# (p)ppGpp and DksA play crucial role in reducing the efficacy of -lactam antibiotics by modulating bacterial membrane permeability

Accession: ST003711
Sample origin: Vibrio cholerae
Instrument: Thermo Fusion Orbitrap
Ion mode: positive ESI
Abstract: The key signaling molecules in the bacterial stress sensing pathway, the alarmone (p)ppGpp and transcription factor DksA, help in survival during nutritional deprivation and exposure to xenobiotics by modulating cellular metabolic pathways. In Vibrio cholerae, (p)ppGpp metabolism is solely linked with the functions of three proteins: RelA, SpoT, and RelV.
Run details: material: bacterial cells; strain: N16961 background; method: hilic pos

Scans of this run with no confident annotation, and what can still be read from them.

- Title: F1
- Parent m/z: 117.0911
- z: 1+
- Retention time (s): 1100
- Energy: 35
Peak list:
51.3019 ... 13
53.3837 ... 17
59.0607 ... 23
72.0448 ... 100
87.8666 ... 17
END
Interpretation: Likely formula C6H12O2 ([M+H]+, ion C6H13O2+). Some main peaks are unassigned, so the spectrum may be mixed.

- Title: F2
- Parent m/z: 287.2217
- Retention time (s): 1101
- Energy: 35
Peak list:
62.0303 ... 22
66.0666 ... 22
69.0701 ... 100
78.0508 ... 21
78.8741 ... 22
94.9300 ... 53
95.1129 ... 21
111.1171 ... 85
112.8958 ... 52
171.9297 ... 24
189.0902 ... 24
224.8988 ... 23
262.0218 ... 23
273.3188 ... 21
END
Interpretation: Composition C16H31O4+; not identified further. This scan alone may not settle the call. Some main peaks are unassigned, so the spectrum may be mixed.

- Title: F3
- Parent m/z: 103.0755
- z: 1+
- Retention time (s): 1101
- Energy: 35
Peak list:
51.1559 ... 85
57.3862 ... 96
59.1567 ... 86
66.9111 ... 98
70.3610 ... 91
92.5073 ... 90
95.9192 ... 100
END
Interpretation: Composition C5H11O2+; not identified further. This scan alone may not settle the call. Some main peaks are unassigned, so the spectrum may be mixed.

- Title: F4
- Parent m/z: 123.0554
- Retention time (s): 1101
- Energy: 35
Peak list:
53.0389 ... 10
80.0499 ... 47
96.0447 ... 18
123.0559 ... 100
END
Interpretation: Tentatively Nicotinamide, NC(=O)c1cccnc1 or a related isomer (C6H6N2O, [M+H]+).
Peak formulas, by exact mass: 53.0389 C4H5+ loss of C2H2N2O | 80.0499 C5H6N+ loss of HNCO | 96.0447 C5H6NO+ loss of HCN | 123.0559 C6H7N2O+ precursor
Chance of each structure for C6H6N2O [M+H]+: Nicotinamide, NC(=O)c1cccnc1 0.47 | Isonicotinamide, NC(=O)c1ccncc1 0.04 | other 0.49

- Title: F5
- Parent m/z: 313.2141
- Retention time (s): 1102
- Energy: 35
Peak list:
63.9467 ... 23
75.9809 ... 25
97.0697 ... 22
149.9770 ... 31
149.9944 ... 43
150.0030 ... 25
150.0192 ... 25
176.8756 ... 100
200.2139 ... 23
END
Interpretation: Composition C16H34KO3+; not identified further. This ion alone may not settle the call. Some main peaks are unassigned, so the spectrum may be mixed.

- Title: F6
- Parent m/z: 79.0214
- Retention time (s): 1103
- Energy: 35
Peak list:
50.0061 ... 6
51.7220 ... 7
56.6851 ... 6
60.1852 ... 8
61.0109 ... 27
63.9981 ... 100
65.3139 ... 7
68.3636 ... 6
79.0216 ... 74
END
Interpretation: Tentatively Dimethyl sulfoxide, C[S+](C)[O-] or a related isomer (C2H6OS, [M+H]+).
Peak formulas, by exact mass: 61.0109 C2H5S+ loss of H2O | 79.0216 C2H7OS+ precursor
Chance of each structure for C2H6OS [M+H]+: Dimethyl sulfoxide, C[S+](C)[O-] 0.48 | 2-Mercaptoethanol, OCCS 0.12 | 1-sulfanylethanol, CC(O)S 0.06 | other 0.34

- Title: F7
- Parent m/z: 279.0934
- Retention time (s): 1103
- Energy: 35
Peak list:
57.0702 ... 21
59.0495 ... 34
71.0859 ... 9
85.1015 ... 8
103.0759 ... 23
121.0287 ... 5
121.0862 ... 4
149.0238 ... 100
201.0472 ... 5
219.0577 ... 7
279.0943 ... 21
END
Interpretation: Best ion formula, uncertain: C18H16OP+. Some main peaks are unassigned, so the spectrum may be mixed. The spectrum may be mixed.

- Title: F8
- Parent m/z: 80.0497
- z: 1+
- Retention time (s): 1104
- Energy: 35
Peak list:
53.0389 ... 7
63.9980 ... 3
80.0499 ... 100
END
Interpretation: Composition C5H6N+; not identified further. May be an in-source fragment.
Peak formulas, by exact mass: 53.0389 C4H5+ loss of HCN | 80.0499 C5H6N+ precursor

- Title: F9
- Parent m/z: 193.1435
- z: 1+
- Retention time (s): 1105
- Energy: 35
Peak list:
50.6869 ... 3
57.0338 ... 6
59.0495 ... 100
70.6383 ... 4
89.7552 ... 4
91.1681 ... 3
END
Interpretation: Likely formula C9H20O4 ([M+H]+, ion C9H21O4+).
Peak formulas, by exact mass: 57.0338 C3H5O+ loss of C6H16O3 | 59.0495 C3H7O+ loss of C6H14O3
Chance of each structure for C9H20O4 [M+H]+: 2-[2-(2-hydroxypropoxy)propoxy]propan-1-ol, CC(O)COC(C)COC(C)CO 0.19 | 1-[2-(2-hydroxypropoxy)propoxy]propan-2-ol, CC(O)COCC(C)OCC(C)O 0.10 | 3-[3-(3-hydroxypropoxy)propoxy]propan-1-ol, OCCCOCCCOCCCO 0.07 | other 0.64

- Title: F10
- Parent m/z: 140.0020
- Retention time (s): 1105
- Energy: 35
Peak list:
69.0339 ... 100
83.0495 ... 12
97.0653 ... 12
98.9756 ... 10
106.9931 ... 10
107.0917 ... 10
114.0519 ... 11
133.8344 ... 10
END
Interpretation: Formula: undetermined. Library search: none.

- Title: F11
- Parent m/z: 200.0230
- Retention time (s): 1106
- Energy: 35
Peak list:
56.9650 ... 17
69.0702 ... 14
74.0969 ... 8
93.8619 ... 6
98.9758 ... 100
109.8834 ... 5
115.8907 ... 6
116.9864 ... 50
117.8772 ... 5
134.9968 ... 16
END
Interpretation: Likely inorganic or metal-containing ion.

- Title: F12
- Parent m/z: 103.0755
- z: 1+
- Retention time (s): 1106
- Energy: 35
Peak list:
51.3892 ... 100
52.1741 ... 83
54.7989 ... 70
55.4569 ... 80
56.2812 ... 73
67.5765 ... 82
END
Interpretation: Best ion formula, uncertain: C5H11O2+. This scan alone may not settle the call. Some main peaks are unassigned, so the spectrum may be mixed.

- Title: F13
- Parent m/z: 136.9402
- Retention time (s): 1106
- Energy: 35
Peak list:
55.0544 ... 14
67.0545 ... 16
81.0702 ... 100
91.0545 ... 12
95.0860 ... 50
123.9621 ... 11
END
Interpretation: Formula: undetermined. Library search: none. The spectrum may be mixed.

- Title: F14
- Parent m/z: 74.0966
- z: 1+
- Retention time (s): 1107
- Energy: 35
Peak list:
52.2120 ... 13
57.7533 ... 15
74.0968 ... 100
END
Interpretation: Composition C4H12N+; not identified further. This scan alone may not settle the call.

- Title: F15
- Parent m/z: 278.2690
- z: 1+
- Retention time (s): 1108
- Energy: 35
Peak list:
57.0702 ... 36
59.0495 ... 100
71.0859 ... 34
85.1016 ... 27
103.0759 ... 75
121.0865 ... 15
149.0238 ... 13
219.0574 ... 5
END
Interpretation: Tentatively 1-[2-(2-methoxyethoxy)ethoxy]decane, CCCCCCCCCCOCCOCCOC or a related isomer (C15H32O3, [M+NH4]+).
Peak formulas, by exact mass: 57.0702 C4H9+ | 59.0495 C3H7O+ | 71.0859 C5H11+ | 85.1016 C6H13+ loss of C9H23NO3 | 103.0759 C5H11O2+ loss of C10H25NO | 121.0865 C5H13O3+ loss of C10H23N
Chance of each structure for C15H32O3 [M+NH4]+: 1-[2-(2-methoxyethoxy)ethoxy]decane, CCCCCCCCCCOCCOCCOC 0.52 | 2-(1-decoxypropan-2-yloxy)ethanol, CCCCCCCCCCOCC(C)OCCO 0.04 | other 0.44
